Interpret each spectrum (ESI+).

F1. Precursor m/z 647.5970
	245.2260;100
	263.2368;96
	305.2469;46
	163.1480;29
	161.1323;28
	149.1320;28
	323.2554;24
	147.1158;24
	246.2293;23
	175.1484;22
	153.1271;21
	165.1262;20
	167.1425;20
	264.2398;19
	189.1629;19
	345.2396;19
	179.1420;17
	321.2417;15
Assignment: Best ion formula, uncertain: C42H79O4+. Likely class: Fatty Acyls. Confidence 0.89. It comes off at 6.7 min.
Assigned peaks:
321.2417 C20H33O3+
263.2368 C18H31O+
245.2260 C18H29+
189.1629 C14H21+
179.1420 C12H19O+
175.1484 C13H19+
167.1425 C11H19O+
165.1262 C11H17O+
153.1271 C10H17O+
147.1158 C11H15+

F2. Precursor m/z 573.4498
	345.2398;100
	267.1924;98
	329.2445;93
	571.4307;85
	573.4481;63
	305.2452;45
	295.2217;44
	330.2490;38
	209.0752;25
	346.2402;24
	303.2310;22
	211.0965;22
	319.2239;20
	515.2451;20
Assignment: Best ion formula, uncertain: C36H61O5+. This scan alone may not settle the call. It comes off at 6.7 min.

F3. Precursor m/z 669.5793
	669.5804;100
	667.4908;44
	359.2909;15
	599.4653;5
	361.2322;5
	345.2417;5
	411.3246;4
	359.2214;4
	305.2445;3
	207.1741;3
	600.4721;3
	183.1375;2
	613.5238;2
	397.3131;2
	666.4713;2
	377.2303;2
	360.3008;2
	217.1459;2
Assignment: Best ion formula, uncertain: C42H78NaO4+. Another ion of the same compound would help confirm this. It comes off at 6.8 min.

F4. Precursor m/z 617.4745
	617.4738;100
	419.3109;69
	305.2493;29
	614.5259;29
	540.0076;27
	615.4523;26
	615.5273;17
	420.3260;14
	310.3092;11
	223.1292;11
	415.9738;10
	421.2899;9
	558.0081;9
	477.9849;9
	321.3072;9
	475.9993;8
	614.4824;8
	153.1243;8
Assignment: Best ion formula, uncertain: C36H66NaO6+. It comes off at 6.8 min.

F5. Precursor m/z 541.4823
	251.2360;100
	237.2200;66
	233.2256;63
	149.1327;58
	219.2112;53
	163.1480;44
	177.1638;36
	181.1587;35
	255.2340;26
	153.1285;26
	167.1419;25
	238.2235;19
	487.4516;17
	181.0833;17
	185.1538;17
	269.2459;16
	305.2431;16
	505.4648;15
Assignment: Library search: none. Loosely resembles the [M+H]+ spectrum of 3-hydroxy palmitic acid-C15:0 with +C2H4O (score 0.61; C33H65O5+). Formula candidates: C33H65O5+ 0.79. If right, neutral C33H64O5, [M+H]+. If C33H65O5+: fragment formulas: 487.4516 C33H59O2+, 269.2459 C17H33O2+, 251.2360 C17H31O+, 237.2200 C16H29O+, 233.2256 C17H29+, 219.2112 C16H27+, 185.1538 C11H21O2+, 181.1587 C12H21O+, 177.1638 C13H21+, 167.1419 C11H19O+. It comes off at 6.8 min.

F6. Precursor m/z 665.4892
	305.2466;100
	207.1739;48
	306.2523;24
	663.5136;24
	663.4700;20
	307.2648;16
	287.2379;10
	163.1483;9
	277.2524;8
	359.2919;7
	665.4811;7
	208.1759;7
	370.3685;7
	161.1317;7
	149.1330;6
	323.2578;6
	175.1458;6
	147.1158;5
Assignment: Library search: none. No formula scored well. By mass alone: 147.1158 C11H15+. It comes off at 6.9 min.

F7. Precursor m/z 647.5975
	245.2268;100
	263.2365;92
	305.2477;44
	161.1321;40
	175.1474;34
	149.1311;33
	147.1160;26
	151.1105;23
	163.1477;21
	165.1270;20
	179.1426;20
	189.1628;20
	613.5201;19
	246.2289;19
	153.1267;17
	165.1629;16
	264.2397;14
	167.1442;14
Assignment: Best ion formula, uncertain: C42H79O4+. Likely class: Fatty Acyls. Confidence 0.89. It comes off at 6.9 min.
Assigned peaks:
263.2365 C18H31O+
245.2268 C18H29+
189.1628 C14H21+
179.1426 C12H19O+
175.1474 C13H19+
165.1629 C12H21+
165.1270 C11H17O+
153.1267 C10H17O+
151.1105 C10H15O+
147.1160 C11H15+

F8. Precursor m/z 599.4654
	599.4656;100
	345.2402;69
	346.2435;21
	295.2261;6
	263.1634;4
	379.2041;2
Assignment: Best ion formula, uncertain: C36H64NaO5+. Another ion of the same compound would help confirm this. Confidence 0.61. It comes off at 6.9 min.
Assigned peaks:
599.4656 precursor
295.2261 C18H31O3+
263.1634 C16H23O3+

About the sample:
MS platform: maXis
Method: LC-MS/MS, maXis Q-ToF, positive mode
Material: synthetic acyl ester mixture with fatty acid C20:2
Run type: standard
Title: Synthetic mixtures of acyl esters
Keywords: acyl esters, lipid
